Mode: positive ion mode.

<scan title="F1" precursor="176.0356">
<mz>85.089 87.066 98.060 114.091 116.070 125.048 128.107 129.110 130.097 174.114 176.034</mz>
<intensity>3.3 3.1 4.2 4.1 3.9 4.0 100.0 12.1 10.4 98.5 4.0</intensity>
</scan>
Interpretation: Not annotated. tR 0.6 min.

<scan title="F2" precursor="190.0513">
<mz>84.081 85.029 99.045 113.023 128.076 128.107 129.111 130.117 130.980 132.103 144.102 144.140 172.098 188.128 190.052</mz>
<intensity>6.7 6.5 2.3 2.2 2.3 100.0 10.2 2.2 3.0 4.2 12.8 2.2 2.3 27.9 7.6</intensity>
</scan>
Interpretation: Not annotated. tR 0.6 min.

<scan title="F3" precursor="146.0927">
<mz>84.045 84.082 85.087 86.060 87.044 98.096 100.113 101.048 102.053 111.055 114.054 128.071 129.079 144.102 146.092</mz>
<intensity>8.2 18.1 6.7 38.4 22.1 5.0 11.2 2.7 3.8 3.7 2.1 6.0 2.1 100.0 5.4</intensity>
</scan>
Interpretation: Ion C5H12N3O2+, likely [M+H]+ of C5H11N3O2; structure open. Much of the strong signal is not assigned to this ion. tR 0.6 min.

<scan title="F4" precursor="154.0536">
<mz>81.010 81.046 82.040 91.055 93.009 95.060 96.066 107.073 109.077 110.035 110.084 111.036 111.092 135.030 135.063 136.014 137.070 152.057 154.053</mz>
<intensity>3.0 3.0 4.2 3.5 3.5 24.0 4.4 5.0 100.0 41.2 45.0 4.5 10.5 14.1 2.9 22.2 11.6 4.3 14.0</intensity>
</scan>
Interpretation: Not annotated. tR 0.6 min.

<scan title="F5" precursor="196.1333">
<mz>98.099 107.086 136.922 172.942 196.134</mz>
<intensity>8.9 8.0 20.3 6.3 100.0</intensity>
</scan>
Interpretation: Ion formula C11H18NO2+; adduct and structure open. tR 0.6 min.

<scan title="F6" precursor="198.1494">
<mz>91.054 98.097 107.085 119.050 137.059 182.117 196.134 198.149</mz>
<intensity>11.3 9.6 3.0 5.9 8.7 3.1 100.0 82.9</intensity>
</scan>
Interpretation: Ion formula C11H20NO2+; adduct and structure open. tR 0.8 min.

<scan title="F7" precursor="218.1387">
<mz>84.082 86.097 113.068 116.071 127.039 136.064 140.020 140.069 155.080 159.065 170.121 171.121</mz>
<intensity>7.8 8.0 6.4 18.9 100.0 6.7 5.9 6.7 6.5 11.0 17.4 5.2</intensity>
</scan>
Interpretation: Ion formula probably C10H20NO4+. Much of the strong signal is not assigned to this ion. tR 0.8 min.

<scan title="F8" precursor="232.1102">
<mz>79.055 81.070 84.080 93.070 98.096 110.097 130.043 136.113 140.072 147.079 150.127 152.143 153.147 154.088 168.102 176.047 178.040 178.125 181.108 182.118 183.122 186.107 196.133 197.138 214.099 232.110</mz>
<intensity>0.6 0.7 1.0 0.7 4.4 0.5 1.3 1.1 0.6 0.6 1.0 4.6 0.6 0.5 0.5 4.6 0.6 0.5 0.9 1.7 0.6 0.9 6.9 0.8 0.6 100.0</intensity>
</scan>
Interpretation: Ranked ion formulas (unconfirmed): C11H19ClNO2+ (68% of fragment height). Mass differences fit HCl to 196.133, C4H8 to 176.047, HPO3 to 152.143. By mass alone: 152.143 C10H18N+, 136.113 C9H14N+, 110.097 C7H12N+, 98.096 C6H12N+, 93.070 C7H9+, 84.080 C5H10N+, 81.070 C6H9+, 79.055 C6H7+. tR 1.0 min.

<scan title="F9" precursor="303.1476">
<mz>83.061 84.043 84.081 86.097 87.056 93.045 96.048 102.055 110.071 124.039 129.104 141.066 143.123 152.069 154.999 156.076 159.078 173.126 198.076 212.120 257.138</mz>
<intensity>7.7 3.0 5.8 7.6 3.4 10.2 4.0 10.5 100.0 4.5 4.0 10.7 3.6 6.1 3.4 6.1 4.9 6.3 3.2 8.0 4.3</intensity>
<annotation>"C4H7N2+" "" "C5H10N+" "C5H12N+" "" "C5H5N2+" "" "C4H8NO2+" "C5H8N3+" "C6H6NO2+" "" "C6H9N2O2+" "" "" "" "C6H10N3O2+" "" "" "" "" ""</annotation>
</scan>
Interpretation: Tentatively Histidinyl-Phenylalanine, NC(Cc1cnc[nH]1)C(=O)NC(Cc1ccccc1)C(=O)O or a related isomer (C15H18N4O3, [M+H]+). Class: Carboxylic acids and derivatives. Confidence 0.51. tR 1.0 min.
Chance of each structure for C15H18N4O3 [M+H]+: Histidinyl-Phenylalanine, NC(Cc1cnc[nH]1)C(=O)NC(Cc1ccccc1)C(=O)O, p=34%; Phe-his, NC(Cc1ccccc1)C(=O)NC(Cc1cnc[nH]1)C(=O)O, p=5%; none of these, p=61%

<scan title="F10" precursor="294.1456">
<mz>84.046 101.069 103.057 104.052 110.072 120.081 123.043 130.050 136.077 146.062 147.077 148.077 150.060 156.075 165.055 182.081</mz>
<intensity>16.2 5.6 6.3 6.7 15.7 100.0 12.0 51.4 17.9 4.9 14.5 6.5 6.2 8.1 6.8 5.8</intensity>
<annotation>"" "" "" "" "C5H8N3+" "C8H10N+" "C7H7O2+" "C5H8NO3+" "C8H10NO+" "" "C5H11N2O3+" "C9H10NO+" "" "" "C9H9O3+" "C9H12NO3+"</annotation>
</scan>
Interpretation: [M+H]+ of C14H19N3O4; probably Phe-Gln, NC(=O)CCC(NC(=O)C(N)Cc1ccccc1)C(=O)O or a near isomer. Class: Carboxylic acids and derivatives. Confidence 0.81. tR 1.2 min.
Chance of each structure for C14H19N3O4 [M+H]+: Phe-Gln, NC(=O)CCC(NC(=O)C(N)Cc1ccccc1)C(=O)O, p=81%; none of these, p=19%

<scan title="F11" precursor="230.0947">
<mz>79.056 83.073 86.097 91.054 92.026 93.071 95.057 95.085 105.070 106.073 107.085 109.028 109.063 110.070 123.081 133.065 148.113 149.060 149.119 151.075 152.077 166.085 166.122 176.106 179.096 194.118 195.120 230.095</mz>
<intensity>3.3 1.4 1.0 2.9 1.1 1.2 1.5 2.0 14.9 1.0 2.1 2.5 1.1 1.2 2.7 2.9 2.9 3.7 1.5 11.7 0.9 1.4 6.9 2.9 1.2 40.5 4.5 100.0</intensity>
<annotation>"" "" "" "C7H7+" "" "" "" "C7H11+" "C8H9+" "" "C8H11+" "C6H5O2+" "" "" "C8H11O+" "C9H9O+ (C2H8ClNO lost)" "C10H14N+ (CH3ClO2 lost)" "" "" "C9H11O2+ (C2H6ClN lost)" "" "" "C10H16NO+ (CHClO lost)" "" "" "C11H16NO2+ (HCl lost)" "" "C11H17ClNO2+ precursor"</annotation>
</scan>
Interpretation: Ion formula probably C11H17ClNO2+. Confidence 0.59. tR 1.6 min.

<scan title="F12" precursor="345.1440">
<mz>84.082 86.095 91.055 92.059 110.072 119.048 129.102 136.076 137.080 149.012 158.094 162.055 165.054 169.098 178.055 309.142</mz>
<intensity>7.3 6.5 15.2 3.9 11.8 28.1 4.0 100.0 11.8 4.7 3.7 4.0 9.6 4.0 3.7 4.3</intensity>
<annotation>"C5H10N+" "" "" "" "" "C8H7O+" "C6H13N2O+" "C8H10NO+" "" "" "" "" "" "C8H13N2O2+" "" ""</annotation>
</scan>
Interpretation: Tentatively Tyr-Tyr, NC(Cc1ccc(O)cc1)C(=O)NC(Cc1ccc(O)cc1)C(=O)O or a related isomer (C18H20N2O5, [M+H]+). Class: Carboxylic acids and derivatives. Confidence 0.67. tR 2.9 min.
Chance of each structure for C18H20N2O5 [M+H]+: Tyr-Tyr, NC(Cc1ccc(O)cc1)C(=O)NC(Cc1ccc(O)cc1)C(=O)O, p=67%; none of these, p=33%

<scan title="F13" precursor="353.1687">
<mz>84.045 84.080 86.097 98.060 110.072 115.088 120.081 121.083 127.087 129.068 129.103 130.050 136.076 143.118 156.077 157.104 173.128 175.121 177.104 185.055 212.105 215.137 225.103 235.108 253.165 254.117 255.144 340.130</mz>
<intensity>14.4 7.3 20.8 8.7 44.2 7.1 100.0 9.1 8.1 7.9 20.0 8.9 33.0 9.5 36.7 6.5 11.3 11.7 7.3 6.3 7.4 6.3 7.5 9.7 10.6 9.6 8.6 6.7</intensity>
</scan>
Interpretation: By mass alone: 130.050 C5H8NO3+, 129.103 C6H13N2O+, 120.081 C8H10N+, 86.097 C5H12N+, 84.045 C4H6NO+. tR 3.1 min.

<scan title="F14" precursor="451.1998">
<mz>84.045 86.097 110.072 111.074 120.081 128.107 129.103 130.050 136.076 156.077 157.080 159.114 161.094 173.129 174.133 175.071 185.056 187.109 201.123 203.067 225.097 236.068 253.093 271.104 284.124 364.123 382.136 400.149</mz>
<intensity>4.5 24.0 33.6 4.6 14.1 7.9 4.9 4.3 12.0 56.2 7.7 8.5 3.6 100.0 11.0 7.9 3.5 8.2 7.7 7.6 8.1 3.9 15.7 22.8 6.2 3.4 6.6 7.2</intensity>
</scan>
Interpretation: By mass alone: 136.076 C8H10NO+, 128.107 C7H14NO+, 120.081 C8H10N+, 86.097 C5H12N+. tR 3.1 min.

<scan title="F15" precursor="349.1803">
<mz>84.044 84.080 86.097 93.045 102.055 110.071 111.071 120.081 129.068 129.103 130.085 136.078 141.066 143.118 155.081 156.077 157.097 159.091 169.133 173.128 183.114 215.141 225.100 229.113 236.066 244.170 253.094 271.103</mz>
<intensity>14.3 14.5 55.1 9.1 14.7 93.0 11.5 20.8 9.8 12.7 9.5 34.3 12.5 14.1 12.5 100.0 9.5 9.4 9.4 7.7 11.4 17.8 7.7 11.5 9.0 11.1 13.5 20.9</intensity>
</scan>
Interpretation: By mass alone: 141.066 C6H9N2O2+, 129.103 C6H13N2O+, 120.081 C8H10N+, 110.071 C5H8N3+, 102.055 C4H8NO2+, 93.045 C5H5N2+, 86.097 C5H12N+, 84.080 C5H10N+, 84.044 C4H6NO+. tR 3.1 min.

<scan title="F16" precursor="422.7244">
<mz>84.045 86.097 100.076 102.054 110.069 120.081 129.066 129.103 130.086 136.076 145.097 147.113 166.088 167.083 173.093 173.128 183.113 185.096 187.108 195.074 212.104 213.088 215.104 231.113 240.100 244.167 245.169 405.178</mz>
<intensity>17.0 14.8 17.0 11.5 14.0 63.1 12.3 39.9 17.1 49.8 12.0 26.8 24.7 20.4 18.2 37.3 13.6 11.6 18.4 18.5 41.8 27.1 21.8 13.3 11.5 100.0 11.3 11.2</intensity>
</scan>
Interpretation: By mass alone: 147.113 C6H15N2O2+, 145.097 C6H13N2O2+, 136.076 C8H10NO+, 129.103 C6H13N2O+, 129.066 C5H9N2O2+, 120.081 C8H10N+, 86.097 C5H12N+, 84.045 C4H6NO+. tR 3.2 min.

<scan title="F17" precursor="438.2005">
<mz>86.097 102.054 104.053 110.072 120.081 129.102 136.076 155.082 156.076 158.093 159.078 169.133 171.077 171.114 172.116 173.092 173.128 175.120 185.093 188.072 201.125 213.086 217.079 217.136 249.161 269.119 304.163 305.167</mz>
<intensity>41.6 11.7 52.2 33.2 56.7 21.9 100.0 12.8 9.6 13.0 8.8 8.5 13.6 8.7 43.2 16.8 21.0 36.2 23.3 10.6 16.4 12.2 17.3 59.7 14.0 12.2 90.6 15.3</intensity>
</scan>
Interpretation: By mass alone: 173.092 C7H13N2O3+, 158.093 C6H12N3O2+, 120.081 C8H10N+, 86.097 C5H12N+. tR 3.3 min.

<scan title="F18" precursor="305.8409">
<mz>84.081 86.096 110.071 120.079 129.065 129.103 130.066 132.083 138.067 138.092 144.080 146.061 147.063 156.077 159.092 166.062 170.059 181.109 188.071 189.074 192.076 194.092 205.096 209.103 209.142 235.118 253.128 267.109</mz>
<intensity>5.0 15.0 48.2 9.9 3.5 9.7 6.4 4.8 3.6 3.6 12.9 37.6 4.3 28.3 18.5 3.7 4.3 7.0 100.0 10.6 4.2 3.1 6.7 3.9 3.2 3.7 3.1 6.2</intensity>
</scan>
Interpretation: By mass alone: 86.096 C5H12N+, 84.081 C5H10N+. tR 3.3 min.

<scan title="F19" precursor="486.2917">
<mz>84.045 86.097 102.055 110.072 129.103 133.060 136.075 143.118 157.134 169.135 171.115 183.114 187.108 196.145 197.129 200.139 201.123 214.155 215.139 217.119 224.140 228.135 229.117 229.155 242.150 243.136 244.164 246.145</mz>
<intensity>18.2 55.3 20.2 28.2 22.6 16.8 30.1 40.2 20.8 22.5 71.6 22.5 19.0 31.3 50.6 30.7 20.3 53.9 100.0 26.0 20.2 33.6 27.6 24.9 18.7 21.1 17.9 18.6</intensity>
<annotation>"C4H6NO+" "C5H12N+" "C4H8NO2+" "C5H8N3+" "C6H13N2O+" "C4H9N2O3+" "C6H8N4+•" "C7H15N2O+" "C8H17N2O+" "" "" "C9H15N2O2+" "C8H15N2O3+" "C10H18N3O+" "C10H17N2O2+" "C9H18N3O2+" "C9H17N2O3+" "C10H20N3O2+" "C10H19N2O3+" "C9H17N2O4+" "C11H18N3O2+" "C10H18N3O3+" "C8H15N5O3+•" "C11H21N2O3+" "C11H20N3O3+" "C11H19N2O4+" "" "C10H20N3O4+"</annotation>
</scan>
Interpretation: Ion C22H40N5O7+, likely [M+H]+ of C22H39N5O7; structure open. A better scan would help confirm this. Confidence 0.84. tR 3.4 min.

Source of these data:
Organism or sample type: Kyphosus
Acquired on: maXis
Sample metadata: method: polar C18, ESI positive, DDA, maXis HD; extract: 50% MeOH/H2O; gut section: hindgut 2; material: gut digesta
Title: Fishgut Samples from Kona June 2019
